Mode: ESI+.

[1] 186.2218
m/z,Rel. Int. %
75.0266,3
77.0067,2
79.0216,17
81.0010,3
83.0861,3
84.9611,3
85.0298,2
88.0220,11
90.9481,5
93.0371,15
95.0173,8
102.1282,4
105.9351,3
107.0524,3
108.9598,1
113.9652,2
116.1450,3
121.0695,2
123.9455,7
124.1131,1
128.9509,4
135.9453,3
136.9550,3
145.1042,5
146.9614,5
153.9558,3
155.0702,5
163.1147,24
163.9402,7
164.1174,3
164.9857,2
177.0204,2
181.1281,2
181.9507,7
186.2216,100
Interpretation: Tentative composition C12H28N+. May be an in-source fragment. Observed at 231 s.

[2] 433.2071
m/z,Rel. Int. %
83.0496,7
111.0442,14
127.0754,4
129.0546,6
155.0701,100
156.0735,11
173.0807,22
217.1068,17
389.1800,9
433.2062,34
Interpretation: [M+H]+ of C20H32O10; best candidate, uncertain: 1,4,7,14,17,20-hexaoxacyclohexacosane-8,13,21,26-tetrone, O=C1CCCCC(=O)OCCOCCOC(=O)CCCCC(=O)OCCOCCO1. Class: Carboxylic acids and derivatives. Observed at 227 s.
Peak assignments: 433.2062 = C20H33O10+ (precursor); 389.1800 = C18H29O9+ (C2H4O lost); 217.1068 = C10H17O5+; 173.0807 = C8H13O4+; 155.0701 = C8H11O3+; 129.0546 = C6H9O3+; 127.0754 = C7H11O2+; 111.0442 = C6H7O2+; 83.0496 = C5H7O+
Chance of each structure for C20H32O10 [M+H]+: 1,4,7,14,17,20-hexaoxacyclohexacosane-8,13,21,26-tetrone, O=C1CCCCC(=O)OCCOCCOC(=O)CCCCC(=O)OCCOCCO1: 0.67; not listed: 0.33

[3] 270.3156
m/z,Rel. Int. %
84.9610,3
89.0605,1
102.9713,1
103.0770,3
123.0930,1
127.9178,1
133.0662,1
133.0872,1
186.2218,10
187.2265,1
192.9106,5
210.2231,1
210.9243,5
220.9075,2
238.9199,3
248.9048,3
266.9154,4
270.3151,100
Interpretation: Tentative composition C18H40N+. A better scan would help confirm this. Observed at 228 s.

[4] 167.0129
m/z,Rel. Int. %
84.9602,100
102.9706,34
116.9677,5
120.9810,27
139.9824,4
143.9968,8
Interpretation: Likely inorganic or metal-containing ion. Observed at 221 s.

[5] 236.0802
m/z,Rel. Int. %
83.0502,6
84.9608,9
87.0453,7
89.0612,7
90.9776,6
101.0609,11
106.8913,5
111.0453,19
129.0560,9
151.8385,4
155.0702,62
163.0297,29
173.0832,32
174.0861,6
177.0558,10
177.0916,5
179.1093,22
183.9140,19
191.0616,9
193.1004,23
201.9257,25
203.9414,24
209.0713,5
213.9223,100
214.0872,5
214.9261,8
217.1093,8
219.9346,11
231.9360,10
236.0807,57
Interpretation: Small ions: 89.0612 C4H9O2+, 87.0453 C4H7O2+. No confident formula. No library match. Observed at 230 s.

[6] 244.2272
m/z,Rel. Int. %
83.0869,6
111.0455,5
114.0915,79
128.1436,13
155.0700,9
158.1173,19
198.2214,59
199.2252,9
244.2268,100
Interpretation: Likely formula C14H29NO2 ([M+H]+, ion C14H30NO2+). Class: Carboxylic acids and derivatives. A better scan would help confirm this. Observed at 224 s.
Peak assignments: 244.2268 = C14H30NO2+ (precursor); 198.2214 = C13H28N+ (CH2O2 lost); 158.1173 = C8H16NO2+ (C6H14 lost); 128.1436 = C8H18N+; 114.0915 = C6H12NO+; 83.0869 = C6H11+

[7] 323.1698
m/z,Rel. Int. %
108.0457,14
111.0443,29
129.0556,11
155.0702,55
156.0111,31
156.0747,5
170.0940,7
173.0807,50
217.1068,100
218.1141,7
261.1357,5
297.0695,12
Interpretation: Likely bis[2-(2-hydroxyethoxy)ethyl] hexanedioate, O=C(CCCCC(=O)OCCOCCO)OCCOCCO (C14H26O8, [M+H]+). Class: Fatty Acyls. Observed at 232 s.
Peak assignments: 261.1357 = C12H21O6+ (piece *CCOC(=O)CCCCC(=O)OCCOCCO); 217.1068 = C10H17O5+ (piece *C(=O)CCCCC(=O)OCCOCCO); 173.0807 = C8H13O4+; 155.0702 = C8H11O3+; 129.0556 = C6H9O3+; 111.0443 = C6H7O2+
Chance of each structure for C14H26O8 [M+H]+: bis[2-(2-hydroxyethoxy)ethyl] hexanedioate, O=C(CCCCC(=O)OCCOCCO)OCCOCCO: 0.71; not listed: 0.29

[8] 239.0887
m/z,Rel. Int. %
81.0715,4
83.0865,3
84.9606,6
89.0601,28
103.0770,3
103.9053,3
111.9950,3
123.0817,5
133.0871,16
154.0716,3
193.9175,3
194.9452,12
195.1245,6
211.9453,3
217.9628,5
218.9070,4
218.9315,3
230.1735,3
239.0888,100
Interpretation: [M+Na]+ of C10H16O5; best candidate, uncertain: Lactone G (AA-DEG), O=C1CCCCC(=O)OCCOCCO1. This ion alone may not settle the call. Observed at 219 s.
Peak assignments: 239.0888 = C10H16NaO5+ (precursor); 133.0871 = C6H13O3+; 123.0817 = C8H11O+; 103.0770 = C5H11O2+; 89.0601 = C4H9O2+; 83.0865 = C6H11+; 81.0715 = C6H9+

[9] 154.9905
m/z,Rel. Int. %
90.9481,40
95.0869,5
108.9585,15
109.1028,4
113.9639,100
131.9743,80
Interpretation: Likely inorganic or metal-containing ion. Observed at 229 s.

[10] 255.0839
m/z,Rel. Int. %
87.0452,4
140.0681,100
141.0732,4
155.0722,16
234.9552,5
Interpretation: Tentative composition C10H16NaO6+. This ion alone may not settle the call. Much of the strong signal is not assigned to this ion. Observed at 229 s.

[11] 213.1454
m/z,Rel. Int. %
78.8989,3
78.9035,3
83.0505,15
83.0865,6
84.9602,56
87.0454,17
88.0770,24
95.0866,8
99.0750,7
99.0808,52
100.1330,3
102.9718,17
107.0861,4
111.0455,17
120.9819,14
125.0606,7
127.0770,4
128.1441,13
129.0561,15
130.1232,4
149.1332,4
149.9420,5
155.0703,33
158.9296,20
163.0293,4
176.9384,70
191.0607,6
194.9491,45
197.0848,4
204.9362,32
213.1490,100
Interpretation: No confident formula. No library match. Observed at 220 s.

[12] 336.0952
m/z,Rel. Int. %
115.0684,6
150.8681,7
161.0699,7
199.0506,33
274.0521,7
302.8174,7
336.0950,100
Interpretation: Likely formula C16H15N3O4 ([M+Na]+, ion C16H15N3NaO4+). A better scan would help confirm this. Observed at 224 s.
Peak assignments: 336.0950 = C16H15N3NaO4+ (precursor); 161.0699 = C7H10N2NaO+

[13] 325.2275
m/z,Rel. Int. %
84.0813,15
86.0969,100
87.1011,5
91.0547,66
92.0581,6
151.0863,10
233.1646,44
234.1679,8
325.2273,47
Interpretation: Likely Denatonium, CC[N+](CC)(CC(=O)Nc1c(C)cccc1C)Cc1ccccc1 (C21H29N2O, [M]+). Class: Carboxylic acids and derivatives. Observed at 220 s.
Peak assignments: 325.2273 = C21H29N2O+ (precursor); 233.1646 = C14H21N2O+ (C7H8 lost); 151.0863 = C8H11N2O+; 91.0547 = C7H7+ benzyl/tropylium; 86.0969 = C5H12N+; 84.0813 = C5H10N+
Chance of each structure for C21H29N2O [M]+: Denatonium, CC[N+](CC)(CC(=O)Nc1c(C)cccc1C)Cc1ccccc1: 0.90; not listed: 0.10

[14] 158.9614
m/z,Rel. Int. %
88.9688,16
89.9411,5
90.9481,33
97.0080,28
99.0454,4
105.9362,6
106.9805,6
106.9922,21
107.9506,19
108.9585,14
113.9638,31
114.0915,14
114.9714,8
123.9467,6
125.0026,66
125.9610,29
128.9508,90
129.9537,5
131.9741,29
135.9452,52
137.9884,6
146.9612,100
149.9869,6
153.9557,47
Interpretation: Likely inorganic or metal-containing ion. Observed at 227 s.

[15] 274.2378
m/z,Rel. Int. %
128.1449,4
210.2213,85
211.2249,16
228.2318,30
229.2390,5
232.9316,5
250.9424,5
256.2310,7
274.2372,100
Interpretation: Tentative composition C15H32NO3+. A better scan would help confirm this. Observed at 225 s.
Peak assignments: 274.2372 = C15H32NO3+ (precursor); 228.2318 = C14H30NO+ (CH2O2 lost); 210.2213 = C14H28N+ (CH2O2 + H2O lost); 128.1449 = C8H18N+

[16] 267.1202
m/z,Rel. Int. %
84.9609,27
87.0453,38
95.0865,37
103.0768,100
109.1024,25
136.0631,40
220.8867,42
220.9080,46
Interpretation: Small ions: 109.1024 C8H13+, 95.0865 C7H11+, 87.0453 C4H7O2+. No confident formula. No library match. Observed at 232 s.

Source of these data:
Organism or sample type: Homo sapiens
Mass spectrometer: Q Exactive
Preparation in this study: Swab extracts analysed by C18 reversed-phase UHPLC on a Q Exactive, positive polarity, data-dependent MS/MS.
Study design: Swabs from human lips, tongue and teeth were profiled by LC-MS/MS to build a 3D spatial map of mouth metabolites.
Method: C18 RP-UHPLC, Q Exactive, positive mode
Material: mouth swab
Project: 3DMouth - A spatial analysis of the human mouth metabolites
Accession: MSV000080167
